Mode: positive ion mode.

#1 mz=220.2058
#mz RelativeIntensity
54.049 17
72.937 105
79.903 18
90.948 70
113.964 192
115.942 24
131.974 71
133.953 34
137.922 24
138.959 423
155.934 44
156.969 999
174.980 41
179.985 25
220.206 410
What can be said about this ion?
Likely inorganic or metal-containing ion. (p = 0.80). Elutes at 9.2 min.

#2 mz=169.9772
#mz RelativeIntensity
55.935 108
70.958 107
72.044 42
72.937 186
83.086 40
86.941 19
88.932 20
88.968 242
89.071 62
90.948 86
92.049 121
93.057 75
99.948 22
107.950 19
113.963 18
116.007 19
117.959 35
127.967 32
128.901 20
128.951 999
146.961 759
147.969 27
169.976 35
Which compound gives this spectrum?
Likely inorganic or metal-containing ion. (p = 0.80). Elutes at 9.3 min.

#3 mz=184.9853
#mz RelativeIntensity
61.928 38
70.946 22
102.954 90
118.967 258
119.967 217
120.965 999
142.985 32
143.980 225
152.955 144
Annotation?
Likely inorganic or metal-containing ion. (p = 0.80). Elutes at 9.4 min.

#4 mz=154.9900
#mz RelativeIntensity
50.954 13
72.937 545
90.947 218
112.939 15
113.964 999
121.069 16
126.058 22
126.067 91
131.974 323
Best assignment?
Likely inorganic or metal-containing ion. (p = 0.80). Elutes at 9.4 min.

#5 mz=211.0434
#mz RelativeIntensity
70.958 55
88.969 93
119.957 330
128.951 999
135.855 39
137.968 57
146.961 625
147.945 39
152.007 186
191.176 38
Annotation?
Likely inorganic or metal-containing ion. (p = 0.80). Elutes at 9.2 min.

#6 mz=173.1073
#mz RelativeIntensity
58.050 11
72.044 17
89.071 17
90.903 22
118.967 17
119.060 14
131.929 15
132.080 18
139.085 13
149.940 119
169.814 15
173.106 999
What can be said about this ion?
Composition C11H13N2+; not identified further. This scan alone may not settle the call. Elutes at 9.4 min.

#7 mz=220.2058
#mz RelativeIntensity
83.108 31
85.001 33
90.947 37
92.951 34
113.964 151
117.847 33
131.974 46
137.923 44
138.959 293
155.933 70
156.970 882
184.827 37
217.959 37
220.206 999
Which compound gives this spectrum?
Likely inorganic or metal-containing ion. (p = 0.80). Elutes at 9.3 min.

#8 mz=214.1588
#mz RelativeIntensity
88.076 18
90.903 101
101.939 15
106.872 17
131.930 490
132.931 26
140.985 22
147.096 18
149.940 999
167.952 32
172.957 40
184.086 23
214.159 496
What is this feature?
Likely inorganic or metal-containing ion. (p = 0.80). Elutes at 9.2 min.

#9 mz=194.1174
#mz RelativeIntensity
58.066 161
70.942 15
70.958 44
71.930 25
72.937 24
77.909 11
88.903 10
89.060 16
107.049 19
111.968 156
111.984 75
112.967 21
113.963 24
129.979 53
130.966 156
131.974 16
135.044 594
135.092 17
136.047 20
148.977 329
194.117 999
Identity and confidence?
C11H16NO2+; most likely C11H16NO2 as [M]+. No structure assigned. (p = 0.73). Elutes at 9.2 min.
Ranked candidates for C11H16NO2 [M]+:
- (4-carboxyphenyl)methyl-trimethylazanium, C[N+](C)(C)Cc1ccc(C(=O)O)cc1, p=53%
- not listed, p=47%

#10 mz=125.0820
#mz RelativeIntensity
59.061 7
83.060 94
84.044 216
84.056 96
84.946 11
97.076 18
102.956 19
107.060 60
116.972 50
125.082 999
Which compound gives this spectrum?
Ion formula probably C5H9N4+. Elutes at 9.2 min.

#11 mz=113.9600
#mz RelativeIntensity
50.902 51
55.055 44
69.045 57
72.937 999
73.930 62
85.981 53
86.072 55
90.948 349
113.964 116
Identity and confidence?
Likely inorganic or metal-containing ion. (p = 0.80). Elutes at 9.4 min.

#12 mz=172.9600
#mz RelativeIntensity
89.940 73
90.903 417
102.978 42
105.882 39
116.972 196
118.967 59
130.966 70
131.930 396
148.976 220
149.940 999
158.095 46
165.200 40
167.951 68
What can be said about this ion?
Likely inorganic or metal-containing ion. (p = 0.80). Elutes at 9.2 min.

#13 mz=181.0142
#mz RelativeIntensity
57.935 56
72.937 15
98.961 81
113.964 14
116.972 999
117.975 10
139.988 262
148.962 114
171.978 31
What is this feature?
Likely inorganic or metal-containing ion. (p = 0.80). Elutes at 9.3 min.

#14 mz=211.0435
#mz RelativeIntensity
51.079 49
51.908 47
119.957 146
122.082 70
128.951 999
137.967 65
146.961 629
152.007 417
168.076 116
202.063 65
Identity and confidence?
Likely inorganic or metal-containing ion. (p = 0.80). Elutes at 9.3 min.

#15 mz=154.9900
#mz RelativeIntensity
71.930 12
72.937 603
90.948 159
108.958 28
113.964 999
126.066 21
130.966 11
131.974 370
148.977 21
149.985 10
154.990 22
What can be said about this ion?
Likely inorganic or metal-containing ion. (p = 0.80). Elutes at 9.2 min.

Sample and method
Sample origin: Rattus
Acquired on: Q Exactive
Preparation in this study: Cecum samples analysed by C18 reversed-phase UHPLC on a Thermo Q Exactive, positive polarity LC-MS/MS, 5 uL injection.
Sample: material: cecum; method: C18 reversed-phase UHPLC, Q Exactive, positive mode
Title: SEED - Rat Cecum
Tags: SEED, CMI, rat, cecum
